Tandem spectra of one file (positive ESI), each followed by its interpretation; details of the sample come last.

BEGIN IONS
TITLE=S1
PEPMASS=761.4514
89.0594 41 C4H9O2+
133.0866 25
135.0765 7
177.1063 15
197.1186 17
215.1266 100 C11H19O4+
216.1305 18
242.1561 7
259.1517 34 C13H23O5+
260.1668 9
283.1657 8
295.1548 8 C16H23O5+
303.1795 20 C15H27O6+
329.1935 9 C17H29O6+
346.1862 7
347.1299 10
364.1673 7
372.1675 9
400.1809 9
405.0908 7
437.1772 8
655.3883 10 C31H59O14+
685.4243 7
700.0118 10
743.3417 11
743.4455 22
744.4479 17
761.4554 29 C35H69O17+ (precursor)
END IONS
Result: C35H69O17+; most likely C35H68O17 as [M+H]+. No structure assigned. This scan alone may not settle the call. Confidence 0.87. Eluted at 4.0 min.
Structure candidates for C35H68O17 [M+H]+, most likely first: O=C(O)CCCCCCCC(=O)OCCOCCOCCOCCOCCOCCOCCOCCOCCOCCOCCOCCOCCO (in silico), p=0.15; other, p=0.85

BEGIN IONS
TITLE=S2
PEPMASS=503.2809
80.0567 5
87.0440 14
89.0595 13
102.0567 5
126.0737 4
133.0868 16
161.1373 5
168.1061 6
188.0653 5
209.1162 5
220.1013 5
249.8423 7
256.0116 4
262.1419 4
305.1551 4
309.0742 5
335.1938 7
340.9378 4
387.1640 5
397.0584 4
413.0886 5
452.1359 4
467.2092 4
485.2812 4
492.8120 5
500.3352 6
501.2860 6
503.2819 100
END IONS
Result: Best ion formula, uncertain: C23H44NaO10+. This ion alone may not settle the call. Eluted at 4.0 min.

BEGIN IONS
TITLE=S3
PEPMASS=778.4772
133.0837 4
144.0757 5
170.0919 4
171.1043 6
203.1295 5
215.1289 100 C14H17NO+•
216.1343 4
259.1568 15 C16H21NO2+•
260.1642 6 C16H22NO2+
284.9880 4
303.1761 8
347.2070 7 C17H31O7+
361.1556 4
373.2197 4 C19H33O7+
395.2277 4 C18H35O9+
465.4702 5
467.9376 5
518.7237 4
520.2588 4
535.0132 5
540.1718 4
595.3294 7
610.0470 4
661.3988 7 C30H61O15+
743.4442 8 C35H67O16+ loss of H2O + NH3
753.3725 4
761.4465 6 C35H69O17+ loss of NH3
778.4792 37 C35H72NO17+ (precursor)
END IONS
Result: Ion formula C35H72NO17+; adduct and structure open. This scan alone may not settle the call. Confidence 0.96. Eluted at 4.0 min.

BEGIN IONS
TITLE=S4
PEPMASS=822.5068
89.0592 9 C4H9O2+
122.0170 4
133.0868 14
215.1265 100 C11H19O4+
216.1341 10
231.1276 4
241.1289 7 C9H21O7+
242.1441 4
256.0150 6
259.1538 5 C13H23O5+
263.1368 4
303.1784 11 C15H27O6+
341.1263 4
347.2080 11 C20H29NO4+•
348.2115 4
363.1565 4
435.1618 4
435.2652 6 C32H35O+
490.5837 4
643.5663 4
646.3195 5
721.4368 4
723.5322 4
724.9175 4
728.3293 5
762.3400 5
805.4562 4
822.5046 78 C37H76NO18+ (precursor)
END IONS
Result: C37H76NO18+; most likely C37H72O18 as [M+NH4]+. No structure assigned. This scan alone may not settle the call. Confidence 0.85. Eluted at 4.0 min.
Structure candidates for C37H72O18 [M+NH4]+, most likely first: O=C(O)CCCCCCCC(=O)OCCOCCOCCOCCOCCOCCOCCOCCOCCOCCOCCOCCOCCOCCO (in silico), p=0.16; other, p=0.84

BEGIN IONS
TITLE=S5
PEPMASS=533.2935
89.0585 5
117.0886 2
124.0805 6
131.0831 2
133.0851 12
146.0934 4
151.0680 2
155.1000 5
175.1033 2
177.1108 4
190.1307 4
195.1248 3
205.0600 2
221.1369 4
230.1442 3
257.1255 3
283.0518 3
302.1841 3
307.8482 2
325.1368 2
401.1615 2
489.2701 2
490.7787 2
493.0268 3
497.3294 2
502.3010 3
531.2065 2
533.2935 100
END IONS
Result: Best ion formula, uncertain: C26H45O11+. This scan alone may not settle the call. Eluted at 4.0 min.

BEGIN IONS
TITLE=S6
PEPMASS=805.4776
89.0634 7
93.0670 11
125.0922 7
184.1705 7
197.0659 7 C6H13O7+
199.0415 8
204.0632 7
215.1283 100 C11H19O4+
216.1513 10 C15H20O+•
249.1510 7
259.1570 22
285.1598 8
303.1799 19 C15H27O6+
347.2066 28 C17H31O7+
382.0830 7
391.2292 7 C19H35O8+
423.2622 8
435.2729 8 C25H39O6+
510.2016 8
554.5785 7
632.2441 8
637.3795 7
648.5351 7
677.5771 7
766.1994 8
787.4608 13
788.4948 9
805.4838 21 C37H73O18+ (precursor)
END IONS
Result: Best ion formula, uncertain: C37H73O18+. This ion alone may not settle the call. Confidence 0.65. Eluted at 4.1 min.

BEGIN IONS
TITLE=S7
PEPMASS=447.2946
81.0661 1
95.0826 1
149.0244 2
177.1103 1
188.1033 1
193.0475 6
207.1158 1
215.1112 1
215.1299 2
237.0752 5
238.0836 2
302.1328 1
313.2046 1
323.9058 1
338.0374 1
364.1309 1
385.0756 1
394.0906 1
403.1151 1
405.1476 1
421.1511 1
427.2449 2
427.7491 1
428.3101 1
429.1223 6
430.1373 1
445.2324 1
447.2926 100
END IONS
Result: Best ion formula, uncertain: C21H44NaO8+. This ion alone may not settle the call. Eluted at 4.1 min.

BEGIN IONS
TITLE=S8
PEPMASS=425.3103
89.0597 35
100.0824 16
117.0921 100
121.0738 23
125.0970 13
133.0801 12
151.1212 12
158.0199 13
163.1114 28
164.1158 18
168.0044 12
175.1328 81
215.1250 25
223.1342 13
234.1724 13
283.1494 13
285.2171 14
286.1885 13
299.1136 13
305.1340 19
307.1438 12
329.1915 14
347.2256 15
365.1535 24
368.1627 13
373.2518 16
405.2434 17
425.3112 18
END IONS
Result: Best ion formula, uncertain: C21H45O8+. Eluted at 4.1 min.

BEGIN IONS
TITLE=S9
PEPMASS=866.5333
133.0803 16
149.0970 6
177.1104 12
197.1124 10
212.1312 6
215.1274 100 C11H19O4+
257.1884 7 C18H25O+
259.1559 14 C16H21NO2+•
265.1599 7
283.1933 6
285.1690 6 C15H25O5+
303.1757 19
304.1868 6
305.1886 6 C22H25O+
312.9580 8
383.1179 6 C14H23O12+
412.1008 7
424.4123 9 C27H54NO2+
441.1964 6 C18H33O12+
485.1880 6
516.2565 9
520.2271 7
692.1371 6
749.4633 9 C38H69O14+
767.4830 10
805.3777 8
851.1505 7
866.5293 83 C39H80NO19+ (precursor)
END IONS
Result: C39H80NO19+; most likely C39H76O19 as [M+NH4]+. No structure assigned. This scan alone may not settle the call. Confidence 0.89. Eluted at 4.1 min.
Structure candidates for C39H76O19 [M+NH4]+, most likely first: O=C(O)CCCCCCCC(=O)OCCOCCOCCOCCOCCOCCOCCOCCOCCOCCOCCOCCOCCOCCOCCO (in silico), p=0.17; other, p=0.83

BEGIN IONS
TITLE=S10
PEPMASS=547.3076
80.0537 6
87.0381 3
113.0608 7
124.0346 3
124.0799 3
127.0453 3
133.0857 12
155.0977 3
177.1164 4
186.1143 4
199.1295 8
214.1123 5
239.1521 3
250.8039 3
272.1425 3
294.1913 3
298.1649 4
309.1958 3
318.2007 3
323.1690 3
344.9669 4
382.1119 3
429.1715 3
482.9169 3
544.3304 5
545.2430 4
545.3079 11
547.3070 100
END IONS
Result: Best ion formula, uncertain: C27H47O11+. This scan alone may not settle the call. Eluted at 4.1 min.

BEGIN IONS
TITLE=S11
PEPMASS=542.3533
87.0463 11
89.0591 9 C4H9O2+
102.0668 13
117.0905 9 C6H13O2+
133.0866 19 C6H13O3+
133.1758 7
145.0818 8
168.1045 7
177.1177 9
192.0338 7
199.0598 7 C9H11O5+
199.1316 100 C11H19O3+
200.1317 9
217.0968 8
229.1395 11
247.0502 6
280.1529 7 C15H22NO4+
299.1738 7
331.2274 11
371.2384 6
395.9688 9
472.1603 7
481.2659 7
507.3129 19 C25H47O10+ loss of H2O + NH3
522.9941 7
539.1082 6
540.5812 8
542.3494 46 C25H52NO11+ (precursor)
END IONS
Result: Best ion formula, uncertain: C25H52NO11+. This scan alone may not settle the call. Confidence 0.81. Eluted at 4.1 min.

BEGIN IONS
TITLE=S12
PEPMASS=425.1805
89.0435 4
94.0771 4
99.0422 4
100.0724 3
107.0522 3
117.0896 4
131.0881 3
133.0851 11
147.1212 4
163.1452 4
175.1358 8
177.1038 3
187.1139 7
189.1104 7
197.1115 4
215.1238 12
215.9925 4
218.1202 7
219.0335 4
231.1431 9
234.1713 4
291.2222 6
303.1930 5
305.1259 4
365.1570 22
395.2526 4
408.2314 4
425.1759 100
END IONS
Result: Neutral losses: C2H4O2 to 365.1570. No confident formula. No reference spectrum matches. Eluted at 4.1 min.

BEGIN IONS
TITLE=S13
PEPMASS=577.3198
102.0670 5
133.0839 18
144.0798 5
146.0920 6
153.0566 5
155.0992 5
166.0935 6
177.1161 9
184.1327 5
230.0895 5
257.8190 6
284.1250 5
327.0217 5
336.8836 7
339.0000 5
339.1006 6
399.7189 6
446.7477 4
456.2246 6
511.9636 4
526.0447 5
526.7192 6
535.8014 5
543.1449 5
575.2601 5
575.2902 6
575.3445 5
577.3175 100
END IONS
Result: Best ion formula, uncertain: C28H49O12+. This scan alone may not settle the call. Eluted at 4.1 min.

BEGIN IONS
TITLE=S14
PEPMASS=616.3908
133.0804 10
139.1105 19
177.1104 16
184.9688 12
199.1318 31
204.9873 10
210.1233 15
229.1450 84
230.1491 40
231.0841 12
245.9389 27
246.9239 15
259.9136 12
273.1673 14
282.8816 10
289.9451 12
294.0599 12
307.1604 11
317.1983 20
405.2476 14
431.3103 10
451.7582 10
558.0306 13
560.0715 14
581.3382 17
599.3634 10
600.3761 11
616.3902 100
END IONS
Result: Best ion formula, uncertain: C28H58NO13+. This scan alone may not settle the call. Eluted at 4.1 min.

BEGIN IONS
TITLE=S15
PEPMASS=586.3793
80.0561 6
87.0424 6
89.0594 41 C4H9O2+
102.0681 7
133.0847 16 C6H13O3+
135.1020 7 C6H15O3+
175.1511 7
177.1156 17
199.1330 100 C11H19O3+
200.1351 28
205.0722 8
210.1201 11
221.1440 7
229.1498 13
233.1516 6 C15H21O2+
243.1587 7 C13H23O4+
290.1192 7
329.1471 6
359.2393 9
403.2478 7
406.2144 13
429.4984 7
539.0882 7
551.3412 26 C27H51O11+ loss of H2O + NH3
554.3682 7
562.9852 7
568.3494 7
586.3768 53 C27H56NO12+ (precursor)
END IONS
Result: C27H56NO12+; most likely C27H52O12 as [M+NH4]+. No structure assigned. This scan alone may not settle the call. Confidence 0.74. Eluted at 4.1 min.

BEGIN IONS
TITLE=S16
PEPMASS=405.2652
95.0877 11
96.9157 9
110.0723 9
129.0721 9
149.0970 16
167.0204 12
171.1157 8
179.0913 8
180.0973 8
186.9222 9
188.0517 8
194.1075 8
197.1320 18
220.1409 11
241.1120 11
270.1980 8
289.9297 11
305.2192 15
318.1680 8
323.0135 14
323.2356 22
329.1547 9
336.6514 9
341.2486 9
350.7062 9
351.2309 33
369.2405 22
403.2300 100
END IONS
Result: Ion formula C24H37O5+; adduct and structure open. This scan alone may not settle the call. Some main peaks are unassigned, so the spectrum may be mixed. Eluted at 4.1 min.

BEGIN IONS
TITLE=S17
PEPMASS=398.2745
95.0817 9
101.0964 8 C6H13O+
137.0939 5
143.1065 100 C8H15O2+
145.1087 9
151.9794 6
161.1294 6
175.0858 7
191.1089 6
193.0508 6
217.1654 13
235.1302 7
243.9335 5
247.0043 5
265.1902 5
266.9322 5
305.1347 5
309.1746 6
310.1850 5 C13H28NO7+ loss of C5H12O
321.9493 5
376.9893 7
378.0015 7
380.1097 6
381.2445 16
382.2414 6 C17H36NO8+ loss of CH4
383.9493 6
395.0280 6
396.2047 7
END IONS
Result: Best ion formula, uncertain: C18H40NO8+. This scan alone may not settle the call. Confidence 0.89. Eluted at 4.2 min.

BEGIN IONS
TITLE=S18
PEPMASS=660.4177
89.0600 18 C4H9O2+
182.9803 8
229.1422 100 C12H21O4+
253.1169 8
262.9907 7
265.1721 7
273.1702 14 C14H25O5+
298.6768 9
307.1805 7
317.2018 10
318.1982 16 C23H26O+•
336.0528 7
374.1194 8
390.1176 9
447.6973 10
483.3038 7
488.1419 7
517.3109 7
538.2629 9
577.6732 9
617.3823 7
644.3959 9
644.4331 9
653.3873 8
657.3835 7
658.2871 18
658.3839 7
660.4106 79 C30H62NO14+ (precursor)
END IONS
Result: Best ion formula, uncertain: C30H62NO14+. This scan alone may not settle the call. Confidence 0.75. Eluted at 4.2 min.

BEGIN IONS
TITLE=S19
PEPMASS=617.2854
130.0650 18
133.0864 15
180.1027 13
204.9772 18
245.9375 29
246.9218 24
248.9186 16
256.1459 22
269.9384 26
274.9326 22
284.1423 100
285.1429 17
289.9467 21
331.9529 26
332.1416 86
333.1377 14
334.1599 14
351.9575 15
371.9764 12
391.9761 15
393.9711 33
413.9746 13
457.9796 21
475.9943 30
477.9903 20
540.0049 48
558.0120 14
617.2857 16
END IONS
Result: Best ion formula, uncertain: C36H37N6O4+. Some main peaks are unassigned, so the spectrum may be mixed. Eluted at 4.2 min.

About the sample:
Sample origin: Homo sapiens
Instrument: maXis
Study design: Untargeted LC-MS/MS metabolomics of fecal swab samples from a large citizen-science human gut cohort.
Clinical group: healthy
Extract: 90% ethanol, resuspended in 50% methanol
Material: feces
Study: AmericanGut3K dataset
